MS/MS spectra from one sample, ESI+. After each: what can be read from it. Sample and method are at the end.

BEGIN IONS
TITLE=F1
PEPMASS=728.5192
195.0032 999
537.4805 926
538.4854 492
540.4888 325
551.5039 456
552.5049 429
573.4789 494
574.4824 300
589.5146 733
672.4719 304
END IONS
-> Tentatively PE-NMe(16:0/16:0), CCCCCCCCCCCCCCCC(=O)OCC(COP(=O)(O)OCCNC)OC(=O)CCCCCCCCCCCCCCC or a related isomer (C38H76NO8P, [M+Na]+). Confidence 0.57. Retention 608 s.
Ranked candidates for C38H76NO8P [M+Na]+: 40% PE-NMe(16:0/16:0), CCCCCCCCCCCCCCCC(=O)OCC(COP(=O)(O)OCCNC)OC(=O)CCCCCCCCCCCCCCC | 60% none of these
Fragment ions: 195.0032 C3H9NaO6P+ | 551.5039 C35H67O4+ (loss of C3H9NNaO4P) | 589.5146 C36H70NaO4+ (loss of C2H6NO4P)

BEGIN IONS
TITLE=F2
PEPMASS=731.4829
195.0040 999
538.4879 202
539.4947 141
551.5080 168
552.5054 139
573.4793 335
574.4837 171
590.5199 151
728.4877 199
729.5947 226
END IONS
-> Tentative composition C37H73NaO10P+. This scan alone may not settle the call. Retention 642 s.

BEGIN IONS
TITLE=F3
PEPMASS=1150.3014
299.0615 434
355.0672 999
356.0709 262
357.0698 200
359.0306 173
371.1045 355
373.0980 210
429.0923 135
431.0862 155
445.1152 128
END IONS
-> Likely siloxane background ion. Confidence 0.95. Retention 676 s.

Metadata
Mass spectrometer: maXis
Sample metadata: method: C18 reversed phase, ESI, maXis Q-TOF; run type: blank
Data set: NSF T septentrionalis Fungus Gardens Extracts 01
